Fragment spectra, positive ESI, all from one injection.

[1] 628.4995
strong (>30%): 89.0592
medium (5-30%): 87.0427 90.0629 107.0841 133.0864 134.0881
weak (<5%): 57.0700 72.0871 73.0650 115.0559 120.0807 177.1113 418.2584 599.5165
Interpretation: [M+NH4]+ of C32H66O10; a weak lead is CCCCCCCCCCCCCCOCCOCCOCCOCCOCCOCCOCCOCCOCCO or something close to it. (p = 0.62). Eluted at 6.1 min.
Annotated peaks: m/z 89.0592 C4H9O2+; m/z 133.0864 C6H13O3+
Chance of each structure for C32H66O10 [M+NH4]+: CCCCCCCCCCCCCCOCCOCCOCCOCCOCCOCCOCCOCCOCCO: 62%; none of these: 38%

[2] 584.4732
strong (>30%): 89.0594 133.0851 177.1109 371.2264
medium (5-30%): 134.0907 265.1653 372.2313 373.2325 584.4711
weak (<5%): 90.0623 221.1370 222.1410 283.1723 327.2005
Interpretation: [M+NH4]+ of C30H62O9; a weak lead is CCCCCCCCCCCCCCOCCOCCOCCOCCOCCOCCOCCOCCO or something close to it. Class: Organooxygen compounds. (p = 0.57). Eluted at 6.1 min.
Annotated peaks: m/z 89.0594 C4H9O2+; m/z 133.0851 C6H13O3+; m/z 221.1370 C10H21O5+; m/z 265.1653 C12H25O6+; m/z 371.2264 C16H35O9+; m/z 584.4711 C30H66NO9+ (precursor)
Chance of each structure for C30H62O9 [M+NH4]+: CCCCCCCCCCCCCCOCCOCCOCCOCCOCCOCCOCCOCCO: 57%; none of these: 43%

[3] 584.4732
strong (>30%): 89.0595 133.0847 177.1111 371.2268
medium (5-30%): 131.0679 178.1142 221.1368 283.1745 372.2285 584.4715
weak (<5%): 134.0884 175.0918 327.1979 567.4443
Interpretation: Likely formula C30H62O9 ([M+NH4]+, ion C30H66NO9+). (p = 0.80). Eluted at 6.1 min.
Annotated peaks: m/z 89.0595 C4H9O2+; m/z 177.1111 C8H17O4+; m/z 283.1745 C12H27O7+; m/z 371.2268 C16H35O9+; m/z 584.4715 C30H66NO9+ (precursor)
Chance of each structure for C30H62O9 [M+NH4]+: CCCCCCCCCCCCCCOCCOCCOCCOCCOCCOCCOCCOCCO: 43%; CCCCCCCCCCCCC(C)OCCOCCOCCOCCOCCOCCOCCOCCO (in silico): 5%; none of these: 52%

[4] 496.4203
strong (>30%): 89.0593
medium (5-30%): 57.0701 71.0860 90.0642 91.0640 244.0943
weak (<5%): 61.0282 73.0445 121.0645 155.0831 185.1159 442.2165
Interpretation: Likely formula C26H54O7 ([M+NH4]+, ion C26H58NO7+). This scan alone may not settle the call. (p = 0.85). Eluted at 6.2 min.
Annotated peaks: m/z 57.0701 C4H9+; m/z 71.0860 C5H11+
Chance of each structure for C26H54O7 [M+NH4]+: 3,6,9,12,15,18-Hexaoxadotriacontan-1-ol, CCCCCCCCCCCCCCOCCOCCOCCOCCOCCOCCO: 28%; CCCCCCCCCCCCC(C)OCCOCCOCCOCCOCCOCCO (in silico): 5%; none of these: 67%

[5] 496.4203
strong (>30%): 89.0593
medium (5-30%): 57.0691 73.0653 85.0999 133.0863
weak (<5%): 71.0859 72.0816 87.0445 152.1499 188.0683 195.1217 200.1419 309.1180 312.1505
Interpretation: [M+NH4]+ of C26H54O7; a weak lead is 3,6,9,12,15,18-Hexaoxadotriacontan-1-ol, CCCCCCCCCCCCCCOCCOCCOCCOCCOCCOCCO or something close to it. (p = 0.55). Eluted at 6.3 min.
Annotated peaks: m/z 57.0691 C4H9+; m/z 73.0653 C4H9O+; m/z 87.0445 C4H7O2+
Chance of each structure for C26H54O7 [M+NH4]+: 3,6,9,12,15,18-Hexaoxadotriacontan-1-ol, CCCCCCCCCCCCCCOCCOCCOCCOCCOCCOCCO: 55%; none of these: 45%

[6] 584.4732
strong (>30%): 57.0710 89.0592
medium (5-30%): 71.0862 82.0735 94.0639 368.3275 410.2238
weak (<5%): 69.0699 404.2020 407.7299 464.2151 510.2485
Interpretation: [M+NH4]+ of C30H62O9; a weak lead is CCCCCCCCCCCCCCOCCOCCOCCOCCOCCOCCOCCOCCO or something close to it. This scan alone may not settle the call. (p = 0.61). Eluted at 6.3 min.
Annotated peaks: m/z 71.0862 C5H11+; m/z 89.0592 C4H9O2+
Chance of each structure for C30H62O9 [M+NH4]+: CCCCCCCCCCCCCCOCCOCCOCCOCCOCCOCCOCCOCCO: 61%; CCCCCCCCOCCOCCOCCOCCOCCOCCOCCOCCOCCCCCC: 4%; CCCCCCCOCCOCCOCCOCCOCCOCCOCCOCCOCCCCCCC: 3%; none of these: 32%

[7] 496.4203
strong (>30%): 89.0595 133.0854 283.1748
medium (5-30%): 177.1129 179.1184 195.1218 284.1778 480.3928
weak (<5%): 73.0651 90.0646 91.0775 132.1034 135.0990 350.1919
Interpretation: Likely formula C26H54O7 ([M+NH4]+, ion C26H58NO7+). (p = 0.88). Eluted at 6.3 min.
Annotated peaks: m/z 195.1218 C8H19O5+; m/z 283.1748 C12H27O7+
Chance of each structure for C26H54O7 [M+NH4]+: 3,6,9,12,15,18-Hexaoxadotriacontan-1-ol, CCCCCCCCCCCCCCOCCOCCOCCOCCOCCOCCO: 30%; CCCCCCCCCCCCC(C)OCCOCCOCCOCCOCCOCCO (in silico): 7%; none of these: 63%

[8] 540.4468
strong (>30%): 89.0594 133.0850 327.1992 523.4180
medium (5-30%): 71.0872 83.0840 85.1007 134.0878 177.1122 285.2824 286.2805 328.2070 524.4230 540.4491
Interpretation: [M+NH4]+ of C28H58O8; a weak lead is CCCCCCCCCCCCCCOCCOCCOCCOCCOCCOCCOCCO or something close to it. This scan alone may not settle the call. (p = 0.66). Eluted at 6.3 min.
Annotated peaks: m/z 85.1007 C6H13+; m/z 523.4180 C28H59O8+ (loss of NH3); m/z 540.4491 C28H62NO8+ (precursor)
Chance of each structure for C28H58O8 [M+NH4]+: CCCCCCCCCCCCCCOCCOCCOCCOCCOCCOCCOCCO: 66%; none of these: 34%

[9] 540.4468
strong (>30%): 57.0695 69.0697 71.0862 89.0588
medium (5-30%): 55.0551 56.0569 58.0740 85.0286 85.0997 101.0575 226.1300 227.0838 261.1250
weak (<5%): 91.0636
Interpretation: Likely CCCCCCCCCCCCCCOCCOCCOCCOCCOCCOCCOCCO or a close isomer (C28H58O8, [M+NH4]+). (p = 0.72). Eluted at 6.3 min.
Annotated peaks: m/z 55.0551 C4H7+; m/z 57.0695 C4H9+; m/z 69.0697 C5H9+; m/z 71.0862 C5H11+; m/z 85.0286 C4H5O2+
Chance of each structure for C28H58O8 [M+NH4]+: CCCCCCCCCCCCCCOCCOCCOCCOCCOCCOCCOCCO: 72%; none of these: 28%

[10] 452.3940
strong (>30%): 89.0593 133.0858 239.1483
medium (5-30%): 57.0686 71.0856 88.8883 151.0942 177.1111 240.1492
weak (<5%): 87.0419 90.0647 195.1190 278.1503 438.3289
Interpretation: Likely CCCCCCCCCCCCCCOCCOCCOCCOCCOCCO or a close isomer (C24H50O6, [M+NH4]+). (p = 0.73). Eluted at 6.3 min.
Annotated peaks: m/z 71.0856 C5H11+; m/z 239.1483 C10H23O6+
Chance of each structure for C24H50O6 [M+NH4]+: CCCCCCCCCCCCCCOCCOCCOCCOCCOCCO: 73%; none of these: 27%

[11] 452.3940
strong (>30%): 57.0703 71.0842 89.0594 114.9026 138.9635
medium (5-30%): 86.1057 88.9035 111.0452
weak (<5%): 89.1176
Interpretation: Likely formula C24H50O6 ([M+NH4]+, ion C24H54NO6+). This scan alone may not settle the call. (p = 0.91). Eluted at 6.3 min.
Annotated peaks: m/z 57.0703 C4H9+
Chance of each structure for C24H50O6 [M+NH4]+: CCCCCCCCCCCCCCOCCOCCOCCOCCOCCO: 49%; none of these: 51%

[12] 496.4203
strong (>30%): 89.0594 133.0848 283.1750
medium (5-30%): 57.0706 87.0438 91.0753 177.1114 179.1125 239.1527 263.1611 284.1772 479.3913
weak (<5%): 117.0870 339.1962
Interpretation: Likely formula C26H54O7 ([M+NH4]+, ion C26H58NO7+). (p = 0.88). Eluted at 6.3 min.
Annotated peaks: m/z 57.0706 C4H9+; m/z 87.0438 C4H7O2+; m/z 91.0753 C4H11O2+; m/z 283.1750 C12H27O7+; m/z 479.3913 C26H55O7+ (loss of NH3)
Chance of each structure for C26H54O7 [M+NH4]+: 3,6,9,12,15,18-Hexaoxadotriacontan-1-ol, CCCCCCCCCCCCCCOCCOCCOCCOCCOCCOCCO: 30%; CCCCCCCCCCCCC(C)OCCOCCOCCOCCOCCOCCO (in silico): 7%; none of these: 63%

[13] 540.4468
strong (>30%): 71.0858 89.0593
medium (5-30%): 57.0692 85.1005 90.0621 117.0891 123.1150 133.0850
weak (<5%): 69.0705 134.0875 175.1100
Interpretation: [M+NH4]+ of C28H58O8; a weak lead is CCCCCCCCCCCCCCOCCOCCOCCOCCOCCOCCOCCO or something close to it. Class: Organooxygen compounds. (p = 0.59). Eluted at 6.3 min.
Annotated peaks: m/z 57.0692 C4H9+; m/z 69.0705 C5H9+; m/z 71.0858 C5H11+; m/z 85.1005 C6H13+
Chance of each structure for C28H58O8 [M+NH4]+: CCCCCCCCCCCCCCOCCOCCOCCOCCOCCOCCOCCO: 59%; none of these: 41%

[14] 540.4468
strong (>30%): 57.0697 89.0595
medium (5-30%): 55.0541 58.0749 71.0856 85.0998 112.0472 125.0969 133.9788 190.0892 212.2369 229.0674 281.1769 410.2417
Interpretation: Likely CCCCCCCCCCCCCCOCCOCCOCCOCCOCCOCCOCCO or a close isomer (C28H58O8, [M+NH4]+). (p = 0.72). Eluted at 6.3 min.
Annotated peaks: m/z 55.0541 C4H7+; m/z 57.0697 C4H9+; m/z 71.0856 C5H11+; m/z 125.0969 C8H13O+; m/z 212.2369 C14H30N+
Chance of each structure for C28H58O8 [M+NH4]+: CCCCCCCCCCCCCCOCCOCCOCCOCCOCCOCCOCCO: 72%; none of these: 28%

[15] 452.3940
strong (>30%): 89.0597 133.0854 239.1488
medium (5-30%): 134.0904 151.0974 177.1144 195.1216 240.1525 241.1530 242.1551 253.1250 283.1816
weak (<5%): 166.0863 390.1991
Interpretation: Likely CCCCCCCCCCCCCCOCCOCCOCCOCCOCCO or a close isomer (C24H50O6, [M+NH4]+). (p = 0.73). Eluted at 6.3 min.
Annotated peaks: m/z 195.1216 C8H19O5+; m/z 239.1488 C10H23O6+
Chance of each structure for C24H50O6 [M+NH4]+: CCCCCCCCCCCCCCOCCOCCOCCOCCOCCO: 73%; none of these: 27%

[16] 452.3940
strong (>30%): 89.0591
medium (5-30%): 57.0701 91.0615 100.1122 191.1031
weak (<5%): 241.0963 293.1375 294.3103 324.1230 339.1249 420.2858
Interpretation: Likely formula C24H50O6 ([M+NH4]+, ion C24H54NO6+). This scan alone may not settle the call. (p = 0.90). Eluted at 6.3 min.
Annotated peaks: m/z 57.0701 C4H9+
Chance of each structure for C24H50O6 [M+NH4]+: CCCCCCCCCCCCCCOCCOCCOCCOCCOCCO: 44%; none of these: 56%

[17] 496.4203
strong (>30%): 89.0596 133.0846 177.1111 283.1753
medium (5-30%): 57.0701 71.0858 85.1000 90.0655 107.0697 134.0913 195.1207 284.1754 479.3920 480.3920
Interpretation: Likely formula C26H54O7 ([M+NH4]+, ion C26H58NO7+). (p = 0.87). Eluted at 6.3 min.
Annotated peaks: m/z 57.0701 C4H9+; m/z 71.0858 C5H11+; m/z 107.0697 C4H11O3+; m/z 283.1753 C12H27O7+; m/z 479.3920 C26H55O7+ (loss of NH3)
Chance of each structure for C26H54O7 [M+NH4]+: 3,6,9,12,15,18-Hexaoxadotriacontan-1-ol, CCCCCCCCCCCCCCOCCOCCOCCOCCOCCOCCO: 30%; CCCCCCCCCCCCC(C)OCCOCCOCCOCCOCCOCCO (in silico): 7%; none of these: 63%

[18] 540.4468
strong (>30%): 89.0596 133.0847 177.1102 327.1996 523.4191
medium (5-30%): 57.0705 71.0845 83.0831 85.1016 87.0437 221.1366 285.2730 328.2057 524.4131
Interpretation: Ion formula probably C28H62NO8+. (p = 0.74). Eluted at 6.3 min.
Annotated peaks: m/z 57.0705 C4H9+; m/z 71.0845 C5H11+; m/z 85.1016 C6H13+; m/z 87.0437 C4H7O2+; m/z 327.1996 C14H31O8+; m/z 523.4191 C28H59O8+ (loss of NH3); m/z 524.4131 C27H58NO8+ (loss of CH4)

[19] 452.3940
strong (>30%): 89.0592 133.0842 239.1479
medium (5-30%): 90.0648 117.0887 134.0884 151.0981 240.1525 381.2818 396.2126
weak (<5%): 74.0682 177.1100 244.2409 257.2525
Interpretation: Likely formula C24H50O6 ([M+NH4]+, ion C24H54NO6+). This scan alone may not settle the call. (p = 0.92). Eluted at 6.3 min.
Annotated peaks: m/z 239.1479 C10H23O6+
Chance of each structure for C24H50O6 [M+NH4]+: CCCCCCCCCCCCCCOCCOCCOCCOCCOCCO: 49%; none of these: 51%

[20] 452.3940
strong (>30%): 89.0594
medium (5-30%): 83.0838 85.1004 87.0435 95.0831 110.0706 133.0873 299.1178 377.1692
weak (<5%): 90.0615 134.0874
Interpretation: Likely formula C24H50O6 ([M+NH4]+, ion C24H54NO6+). This scan alone may not settle the call. (p = 0.91). Eluted at 6.3 min.
Annotated peaks: m/z 85.1004 C6H13+; m/z 87.0435 C4H7O2+
Chance of each structure for C24H50O6 [M+NH4]+: CCCCCCCCCCCCCCOCCOCCOCCOCCOCCO: 49%; none of these: 51%

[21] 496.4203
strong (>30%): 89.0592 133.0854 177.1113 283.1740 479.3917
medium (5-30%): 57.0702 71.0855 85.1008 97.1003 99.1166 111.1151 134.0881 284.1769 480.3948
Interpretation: Ion formula probably C26H58NO7+. (p = 0.68). Eluted at 6.3 min.
Annotated peaks: m/z 57.0702 C4H9+; m/z 71.0855 C5H11+; m/z 85.1008 C6H13+; m/z 97.1003 C7H13+; m/z 99.1166 C7H15+; m/z 283.1740 C12H27O7+; m/z 479.3917 C26H55O7+ (loss of NH3)
Chance of each structure for C26H54O7 [M+NH4]+: 3,6,9,12,15,18-Hexaoxadotriacontan-1-ol, CCCCCCCCCCCCCCOCCOCCOCCOCCOCCOCCO: 14%; CCCCCCCCCCCCC(C)OCCOCCOCCOCCOCCOCCO (in silico): 12%; none of these: 74%

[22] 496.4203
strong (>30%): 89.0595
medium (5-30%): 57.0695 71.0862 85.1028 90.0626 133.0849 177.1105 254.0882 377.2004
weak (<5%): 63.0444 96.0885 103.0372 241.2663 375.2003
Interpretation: [M+NH4]+ of C26H54O7; a weak lead is 3,6,9,12,15,18-Hexaoxadotriacontan-1-ol, CCCCCCCCCCCCCCOCCOCCOCCOCCOCCOCCO or something close to it. This scan alone may not settle the call. (p = 0.50). Eluted at 6.4 min.
Annotated peaks: m/z 57.0695 C4H9+; m/z 63.0444 C2H7O2+; m/z 71.0862 C5H11+
Chance of each structure for C26H54O7 [M+NH4]+: 3,6,9,12,15,18-Hexaoxadotriacontan-1-ol, CCCCCCCCCCCCCCOCCOCCOCCOCCOCCOCCO: 28%; CCCCCCCCCCCCOCCOCCOCCOCCOCCOCCOCC: 7%; none of these: 65%

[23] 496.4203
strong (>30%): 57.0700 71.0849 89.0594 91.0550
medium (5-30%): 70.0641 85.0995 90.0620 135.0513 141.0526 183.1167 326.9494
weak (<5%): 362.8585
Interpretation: Likely formula C26H54O7 ([M+NH4]+, ion C26H58NO7+). (p = 0.74). Eluted at 6.4 min.
Annotated peaks: m/z 57.0700 C4H9+; m/z 71.0849 C5H11+; m/z 91.0550 C7H7+; m/z 183.1167 C14H15+
Chance of each structure for C26H54O7 [M+NH4]+: 3,6,9,12,15,18-Hexaoxadotriacontan-1-ol, CCCCCCCCCCCCCCOCCOCCOCCOCCOCCOCCO: 38%; CCCCCCCCCCOCCOCCOCCOCCOCCOCCOCCCC: 4%; none of these: 58%

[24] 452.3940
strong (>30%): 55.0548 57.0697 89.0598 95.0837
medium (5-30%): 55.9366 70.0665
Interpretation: Likely formula C24H50O6 ([M+NH4]+, ion C24H54NO6+). This scan alone may not settle the call. (p = 0.90). Eluted at 6.4 min.
Annotated peaks: m/z 55.0548 C4H7+; m/z 57.0697 C4H9+
Chance of each structure for C24H50O6 [M+NH4]+: CCCCCCCCCCCCCCOCCOCCOCCOCCOCCO: 49%; none of these: 51%

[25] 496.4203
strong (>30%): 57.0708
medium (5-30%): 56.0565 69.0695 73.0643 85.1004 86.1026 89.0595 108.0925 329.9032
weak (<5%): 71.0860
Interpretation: [M+NH4]+ of C26H54O7; a weak lead is 3,6,9,12,15,18-Hexaoxadotriacontan-1-ol, CCCCCCCCCCCCCCOCCOCCOCCOCCOCCOCCO or something close to it. (p = 0.51). Eluted at 6.4 min.
Annotated peaks: m/z 57.0708 C4H9+; m/z 69.0695 C5H9+; m/z 71.0860 C5H11+; m/z 73.0643 C4H9O+; m/z 85.1004 C6H13+
Chance of each structure for C26H54O7 [M+NH4]+: 3,6,9,12,15,18-Hexaoxadotriacontan-1-ol, CCCCCCCCCCCCCCOCCOCCOCCOCCOCCOCCO: 39%; CCCCCCCCCCCCOCCOCCOCCOCCOCCOCCOCC: 9%; none of these: 52%

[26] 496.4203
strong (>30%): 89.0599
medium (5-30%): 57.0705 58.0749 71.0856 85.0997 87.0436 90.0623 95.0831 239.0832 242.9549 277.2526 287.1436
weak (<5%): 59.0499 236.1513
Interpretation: Likely formula C26H54O7 ([M+NH4]+, ion C26H58NO7+). (p = 0.74). Eluted at 6.4 min.
Annotated peaks: m/z 57.0705 C4H9+; m/z 59.0499 C3H7O+; m/z 71.0856 C5H11+; m/z 87.0436 C4H7O2+
Chance of each structure for C26H54O7 [M+NH4]+: 3,6,9,12,15,18-Hexaoxadotriacontan-1-ol, CCCCCCCCCCCCCCOCCOCCOCCOCCOCCOCCO: 46%; CCCCCCCCCCOCCOCCOCCOCCOCCOCCOCCCC: 4%; none of these: 50%

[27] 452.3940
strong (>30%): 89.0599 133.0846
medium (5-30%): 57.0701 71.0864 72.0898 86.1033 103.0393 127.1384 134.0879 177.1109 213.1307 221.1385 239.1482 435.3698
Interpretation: Composition C24H54NO6+; not identified further. This scan alone may not settle the call. (p = 0.98). Eluted at 6.4 min.
Annotated peaks: m/z 57.0701 C4H9+; m/z 71.0864 C5H11+; m/z 103.0393 C4H7O3+; m/z 239.1482 C10H23O6+; m/z 435.3698 C24H51O6+ (loss of NH3)

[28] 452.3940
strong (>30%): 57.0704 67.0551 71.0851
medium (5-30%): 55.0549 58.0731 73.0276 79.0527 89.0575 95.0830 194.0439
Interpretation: Ion formula probably C24H54NO6+. (p = 0.57). Eluted at 6.4 min.
Annotated peaks: m/z 55.0549 C4H7+; m/z 57.0704 C4H9+; m/z 67.0551 C5H7+; m/z 71.0851 C5H11+; m/z 73.0276 C3H5O2+
Chance of each structure for C24H50O6 [M+NH4]+: CCCCCCCCCCCCCCOCCOCCOCCOCCOCCO: 43%; none of these: 57%

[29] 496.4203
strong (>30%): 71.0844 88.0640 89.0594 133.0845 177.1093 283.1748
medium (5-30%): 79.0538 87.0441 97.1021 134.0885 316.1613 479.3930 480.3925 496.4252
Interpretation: Likely formula C26H54O7 ([M+NH4]+, ion C26H58NO7+). Eluted at 6.4 min.

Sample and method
Species: Tunicata
MS platform: 6545 Q-TOF LC/MS
Preparation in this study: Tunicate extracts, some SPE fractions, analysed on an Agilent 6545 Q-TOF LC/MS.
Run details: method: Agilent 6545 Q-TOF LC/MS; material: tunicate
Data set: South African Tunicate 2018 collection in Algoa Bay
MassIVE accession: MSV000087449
